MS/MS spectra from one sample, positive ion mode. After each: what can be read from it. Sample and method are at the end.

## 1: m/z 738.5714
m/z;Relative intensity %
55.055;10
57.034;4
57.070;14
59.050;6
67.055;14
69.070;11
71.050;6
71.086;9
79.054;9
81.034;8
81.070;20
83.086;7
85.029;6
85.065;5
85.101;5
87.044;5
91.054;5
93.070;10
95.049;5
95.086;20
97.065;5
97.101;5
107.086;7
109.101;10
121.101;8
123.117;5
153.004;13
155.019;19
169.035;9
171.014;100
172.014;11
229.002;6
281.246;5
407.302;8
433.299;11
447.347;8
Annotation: Low-mass fragments fit 121.101 C9H13+, 109.101 C8H13+, 107.086 C8H11+, 97.101 C7H13+, 95.086 C7H11+, 93.070 C7H9+, 91.054 C7H7+, 87.044 C4H7O2+, 85.101 C6H13+, 85.029 C4H5O2+, 83.086 C6H11+, 81.070 C6H9+, 81.034 C5H5O+, 79.054 C6H7+, 71.086 C5H11+, 71.050 C4H7O+, 69.070 C5H9+, 67.055 C5H7+, 59.050 C3H7O+, 57.070 C4H9+, 55.055 C4H7+. RT = 6.3 min

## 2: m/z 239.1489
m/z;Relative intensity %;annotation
57.070;1;
59.050;1;
64.978;2;
69.045;1;
73.029;10;C3H5O2+ loss of C7H18O4
81.070;1;
83.086;1;
87.044;2;
89.060;100;C4H9O2+ loss of C6H14O4
90.063;5;
95.086;2;
96.081;2;
98.021;3;
107.070;4;
133.086;41;C6H13O3+ loss of C4H10O3
134.089;3;
151.097;3;
177.113;4;C8H17O4+ loss of C2H6O2
195.123;9;C8H19O5+ loss of C2H4O
199.124;1;
223.118;2;
239.149;7;C10H23O6+ precursor
Annotation: Likely pentaethylene glycol, OCCOCCOCCOCCOCCO or a close isomer (C10H22O6, [M+H]+). Class: Organooxygen compounds. (p = 0.80). RT = 6.2 min.
Structure candidates for C10H22O6 [M+H]+, most likely first: pentaethylene glycol, OCCOCCOCCOCCOCCO 43% | something else 57%

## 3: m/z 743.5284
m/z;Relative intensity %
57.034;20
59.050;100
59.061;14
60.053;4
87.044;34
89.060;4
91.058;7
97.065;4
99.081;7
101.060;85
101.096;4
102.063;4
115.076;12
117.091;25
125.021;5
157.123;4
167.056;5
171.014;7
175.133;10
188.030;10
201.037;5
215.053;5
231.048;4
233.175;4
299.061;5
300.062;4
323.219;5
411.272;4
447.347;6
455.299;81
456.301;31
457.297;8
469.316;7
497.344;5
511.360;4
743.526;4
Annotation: Low-mass fragments fit 87.044 C4H7O2+, 59.061 C2H7N2+, 59.050 C3H7O+, 57.034 C3H5O+. RT = 6.2 min

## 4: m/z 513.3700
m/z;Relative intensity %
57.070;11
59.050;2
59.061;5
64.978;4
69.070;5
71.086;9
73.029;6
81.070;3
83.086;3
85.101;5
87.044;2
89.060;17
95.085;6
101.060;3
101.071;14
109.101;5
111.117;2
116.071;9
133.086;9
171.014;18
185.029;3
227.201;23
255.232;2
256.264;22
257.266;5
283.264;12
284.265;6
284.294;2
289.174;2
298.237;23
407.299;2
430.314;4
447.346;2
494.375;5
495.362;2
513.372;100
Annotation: Low-mass fragments fit 116.071 C5H10NO2+, 111.117 C8H15+, 109.101 C8H13+, 101.071 C4H9N2O+, 95.085 C7H11+, 89.060 C4H9O2+, 87.044 C4H7O2+, 85.101 C6H13+, 83.086 C6H11+, 81.070 C6H9+, 73.029 C3H5O2+, 71.086 C5H11+, 69.070 C5H9+, 59.061 C2H7N2+, 59.050 C3H7O+, 57.070 C4H9+. Often a marker: 89.060 (polyethylene glycol unit); isomers are possible. RT = 6.3 min

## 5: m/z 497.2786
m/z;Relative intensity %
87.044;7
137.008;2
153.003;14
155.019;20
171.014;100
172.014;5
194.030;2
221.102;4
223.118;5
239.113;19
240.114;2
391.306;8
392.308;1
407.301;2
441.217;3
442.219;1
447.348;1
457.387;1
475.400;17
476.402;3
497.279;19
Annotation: Composition C28H43NaO4P+; not identified further. Another ion of the same compound would help confirm this. Some main peaks are unassigned, so the spectrum may be mixed. RT = 6.2 min

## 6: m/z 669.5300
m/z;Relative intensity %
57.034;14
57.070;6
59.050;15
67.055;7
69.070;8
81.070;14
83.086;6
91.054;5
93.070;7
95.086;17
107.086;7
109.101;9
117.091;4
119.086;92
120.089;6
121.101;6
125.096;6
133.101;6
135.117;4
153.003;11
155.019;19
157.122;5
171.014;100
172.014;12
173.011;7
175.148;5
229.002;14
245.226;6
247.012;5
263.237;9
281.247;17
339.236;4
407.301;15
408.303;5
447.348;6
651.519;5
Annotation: Low-mass fragments fit 133.101 C10H13+, 121.101 C9H13+, 119.086 C9H11+, 109.101 C8H13+, 107.086 C8H11+, 95.086 C7H11+, 93.070 C7H9+, 83.086 C6H11+, 81.070 C6H9+, 69.070 C5H9+, 67.055 C5H7+, 59.050 C3H7O+, 57.070 C4H9+, 57.034 C3H5O+. RT = 6.3 min

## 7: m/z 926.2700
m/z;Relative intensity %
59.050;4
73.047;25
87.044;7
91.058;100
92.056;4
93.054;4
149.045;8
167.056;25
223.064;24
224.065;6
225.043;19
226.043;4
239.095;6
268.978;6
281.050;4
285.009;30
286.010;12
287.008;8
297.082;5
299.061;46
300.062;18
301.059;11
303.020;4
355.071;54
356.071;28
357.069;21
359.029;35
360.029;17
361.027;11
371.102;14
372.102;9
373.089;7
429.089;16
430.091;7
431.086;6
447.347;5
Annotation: Likely siloxane background ion. (p = 0.95). RT = 6.2 min

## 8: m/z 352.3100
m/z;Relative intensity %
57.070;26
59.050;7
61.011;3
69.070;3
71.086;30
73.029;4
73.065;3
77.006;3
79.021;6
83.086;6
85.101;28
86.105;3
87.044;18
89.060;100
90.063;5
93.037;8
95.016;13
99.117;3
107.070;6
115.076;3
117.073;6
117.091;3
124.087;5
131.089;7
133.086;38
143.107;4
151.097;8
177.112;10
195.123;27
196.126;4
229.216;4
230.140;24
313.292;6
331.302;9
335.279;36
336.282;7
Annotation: Low-mass fragments fit 107.070 C4H11O3+, 89.060 C4H9O2+, 87.044 C4H7O2+, 85.101 C6H13+, 83.086 C6H11+, 71.086 C5H11+, 59.050 C3H7O+, 57.070 C4H9+. Often a marker: 89.060 (polyethylene glycol unit); isomers are possible. RT = 6.3 min

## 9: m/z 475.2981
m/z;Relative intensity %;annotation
57.070;21;C4H9+
74.097;2;
147.117;1;
155.019;1;
171.014;5;
229.001;1;
251.047;86;C12H12O4P+
252.050;13;
253.052;1;
307.109;71;C16H20O4P+ loss of C12H24
308.112;14;
309.115;1;
363.172;100;C20H28O4P+ loss of C8H16
364.176;26;
365.178;3;
419.235;17;C24H36O4P+ loss of C4H8
420.238;5;
433.298;1;
434.301;1;
447.347;2;
Annotation: Ion C28H44O4P+, likely [M+H]+ of C28H43O4P; structure open. Class: Organic phosphoric acids and derivatives. (p = 0.90). RT = 6.2 min.
Structure candidates for C28H43O4P [M+H]+, most likely first: bis(2,4-ditert-butylphenyl) hydrogen phosphate, CC(C)(C)c1ccc(OP(=O)(O)Oc2ccc(C(C)(C)C)cc2C(C)(C)C)c(C(C)(C)C)c1 30% | bis(2,6-ditert-butylphenyl) hydrogen phosphate, CC(C)(C)c1cccc(C(C)(C)C)c1OP(=O)(O)Oc1c(C(C)(C)C)cccc1C(C)(C)C 7% | CC(C)(C)CC(C)(C)c1ccc(OP(=O)(O)Oc2ccc(C(C)(C)CC(C)(C)C)cc2)cc1 4% | bis(3,5-ditert-butylphenyl) hydrogen phosphate, CC(C)(C)c1cc(OP(=O)(O)Oc2cc(C(C)(C)C)cc(C(C)(C)C)c2)cc(C(C)(C)C)c1 3% | something else 56%

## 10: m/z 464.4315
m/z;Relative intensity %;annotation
57.070;21;C4H9+
59.050;1;
69.070;3;
71.086;24;C5H11+
72.089;1;
73.029;3;
73.065;3;
83.086;3;
85.101;18;C6H13+
86.105;1;
87.044;2;
89.060;100;
90.063;5;
97.101;5;C7H13+
99.117;3;
107.070;7;C4H11O3+
111.117;2;
113.132;1;
117.091;1;
133.086;40;
134.089;3;
151.097;6;C6H15O4+
177.112;9;
195.123;31;C8H19O5+
196.126;3;
227.201;2;
239.149;3;
255.232;2;
341.341;1;
421.354;1;
425.215;7;
447.347;4;
447.404;19;C26H55O5+ loss of NH3
448.351;1;
448.407;7;
449.412;1;
Annotation: [M+NH4]+ of C26H54O5; a weak lead is 2-[2-[2-(2-octadecoxyethoxy)ethoxy]ethoxy]ethanol, CCCCCCCCCCCCCCCCCCOCCOCCOCCOCCO or something close to it. Class: Organooxygen compounds. (p = 0.66). RT = 6.2 min.
Structure candidates for C26H54O5 [M+NH4]+, most likely first: 2-[2-[2-(2-octadecoxyethoxy)ethoxy]ethoxy]ethanol, CCCCCCCCCCCCCCCCCCOCCOCCOCCOCCO 66% | something else 34%

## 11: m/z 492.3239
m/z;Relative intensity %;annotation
57.070;13;C4H9+
171.014;1;
251.047;49;C12H12O4P+
252.050;8;
307.109;62;C16H20O4P+ loss of C12H27N
308.112;12;
309.115;1;
363.173;100;C20H28O4P+ loss of C8H19N
364.176;26;
365.177;3;
419.235;45;C24H36O4P+ loss of C4H11N
420.238;16;
421.240;2;
475.298;17;C28H44O4P+ loss of NH3
476.301;7;
477.304;1;
Annotation: [M+NH4]+ of C28H43O4P; a weak lead is bis(2,4-ditert-butylphenyl) hydrogen phosphate, CC(C)(C)c1ccc(OP(=O)(O)Oc2ccc(C(C)(C)C)cc2C(C)(C)C)c(C(C)(C)C)c1 or something close to it. Class: Organic phosphoric acids and derivatives. (p = 0.51). RT = 6.2 min.
Structure candidates for C28H43O4P [M+NH4]+, most likely first: bis(2,4-ditert-butylphenyl) hydrogen phosphate, CC(C)(C)c1ccc(OP(=O)(O)Oc2ccc(C(C)(C)C)cc2C(C)(C)C)c(C(C)(C)C)c1 38% | bis(2,6-ditert-butylphenyl) hydrogen phosphate, CC(C)(C)c1cccc(C(C)(C)C)c1OP(=O)(O)Oc1c(C(C)(C)C)cccc1C(C)(C)C 4% | bis(3,5-ditert-butylphenyl) hydrogen phosphate, CC(C)(C)c1cc(OP(=O)(O)Oc2cc(C(C)(C)C)cc(C(C)(C)C)c2)cc(C(C)(C)C)c1 3% | something else 55%

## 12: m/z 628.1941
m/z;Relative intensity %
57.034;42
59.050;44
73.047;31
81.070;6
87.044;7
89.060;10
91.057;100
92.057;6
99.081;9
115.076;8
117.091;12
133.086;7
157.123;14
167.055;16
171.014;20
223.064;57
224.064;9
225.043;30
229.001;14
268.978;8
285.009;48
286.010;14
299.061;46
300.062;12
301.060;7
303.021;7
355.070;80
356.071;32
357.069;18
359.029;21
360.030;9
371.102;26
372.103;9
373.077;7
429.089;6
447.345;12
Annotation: Likely siloxane background ion. (p = 0.95). RT = 6.2 min

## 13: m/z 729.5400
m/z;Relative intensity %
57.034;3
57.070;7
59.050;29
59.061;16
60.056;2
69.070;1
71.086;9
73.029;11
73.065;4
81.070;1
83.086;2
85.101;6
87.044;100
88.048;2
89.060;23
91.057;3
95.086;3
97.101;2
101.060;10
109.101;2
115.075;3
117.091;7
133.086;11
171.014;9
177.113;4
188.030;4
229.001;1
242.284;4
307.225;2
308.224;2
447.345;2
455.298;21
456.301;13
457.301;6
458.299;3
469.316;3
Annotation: Low-mass fragments fit 89.060 C4H9O2+, 87.044 C4H7O2+, 85.101 C6H13+, 73.029 C3H5O2+, 71.086 C5H11+, 59.061 C2H7N2+, 59.050 C3H7O+, 57.070 C4H9+. Often a marker: 89.060 (polyethylene glycol unit); isomers are possible. RT = 6.2 min

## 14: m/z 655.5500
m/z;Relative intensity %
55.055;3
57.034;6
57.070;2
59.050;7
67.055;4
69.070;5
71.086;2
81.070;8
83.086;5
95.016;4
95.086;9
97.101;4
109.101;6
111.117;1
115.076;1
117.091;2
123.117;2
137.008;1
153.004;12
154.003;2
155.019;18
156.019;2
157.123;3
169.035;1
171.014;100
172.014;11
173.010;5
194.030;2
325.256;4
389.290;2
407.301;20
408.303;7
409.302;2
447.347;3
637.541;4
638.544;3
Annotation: Low-mass fragments fit 109.101 C8H13+, 95.086 C7H11+, 81.070 C6H9+, 59.050 C3H7O+, 57.034 C3H5O+. RT = 6.2 min

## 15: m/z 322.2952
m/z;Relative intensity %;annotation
57.070;35;C4H9+
58.074;2;
59.050;9;C3H7O+
64.978;2;
69.070;2;
71.086;29;C5H11+
73.029;2;
83.086;2;
85.101;28;C6H13+
86.105;2;
87.044;70;C4H7O2+
89.060;96;
90.063;4;
95.086;1;
97.101;3;
98.984;2;
99.117;3;
107.070;7;C4H11O3+
109.101;1;
115.075;3;
133.086;20;
151.097;100;C6H15O4+ loss of C11H25N
152.100;8;
199.170;3;
283.263;2;
299.061;6;
300.063;2;
301.059;2;
305.268;14;C17H37O4+ loss of NH3
306.271;3;
Annotation: [M+NH4]+ of C17H36O4; a weak lead is 2-[2-(2-undecoxyethoxy)ethoxy]ethanol, CCCCCCCCCCCOCCOCCOCCO or something close to it. Class: Organooxygen compounds. (p = 0.51). RT = 6.1 min.
Structure candidates for C17H36O4 [M+NH4]+, most likely first: 2-[2-(2-undecoxyethoxy)ethoxy]ethanol, CCCCCCCCCCCOCCOCCOCCO 22% | something else 78%

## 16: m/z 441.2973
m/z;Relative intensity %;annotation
57.070;2;C4H9+
59.050;12;C3H7O+
59.061;2;
64.978;3;
67.055;1;
69.070;1;
71.086;4;C5H11+
73.029;1;C3H5O2+
81.070;1;
83.086;1;
85.101;1;C6H13+
87.044;34;C4H7O2+
88.047;4;
89.060;4;
91.057;1;
93.070;1;
95.085;2;C7H11+
97.101;1;
107.085;1;
109.101;1;C8H13+
115.076;1;
117.091;3;C6H13O2+
123.116;1;
133.086;2;
171.005;2;
171.138;2;C10H19O2+
203.047;4;
203.128;2;C10H19O4+
227.201;1;
228.204;1;
277.216;1;
295.227;2;C18H31O3+ loss of C8H11NaO
315.156;9;C17H24NaO4+ loss of C9H18
316.161;1;
401.282;1;
441.298;100;C26H42NaO4+ precursor
Annotation: [M+Na]+ of C26H42O4; a weak lead is Diisononyl phthalate, CC(C)CCCCCCOC(=O)c1ccccc1C(=O)OCCCCCCC(C)C or something close to it. This spectrum alone may not be enough to confirm it. (p = 0.51). RT = 6.1 min.
Structure candidates for C26H42O4 [M+Na]+, most likely first: Diisononyl phthalate, CC(C)CCCCCCOC(=O)c1ccccc1C(=O)OCCCCCCC(C)C 37% | Bis(3,5,5-trimethylhexyl) phthalate, CC(CCOC(=O)c1ccccc1C(=O)OCCC(C)CC(C)(C)C)CC(C)(C)C 9% | bis(2,4-dimethylheptyl) benzene-1,2-dicarboxylate, CCCC(C)CC(C)COC(=O)c1ccccc1C(=O)OCC(C)CC(C)CCC 6% | Dinonyl phthalate, CCCCCCCCCOC(=O)c1ccccc1C(=O)OCCCCCCCCC 4% | Di(2,6-dimethyl-4-heptyl) phthalate, CC(C)CC(CC(C)C)OC(=O)c1ccccc1C(=O)OC(CC(C)C)CC(C)C 3% | something else 41%

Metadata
Acquired on: Q Exactive
Preparation in this study: Thermo Vanquish UHPLC coupled to Q Exactive, data-dependent acquisition, positive ionisation mode.
Method: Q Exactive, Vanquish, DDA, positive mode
Data set: cyclic peptide 94NPD2 - positive mode
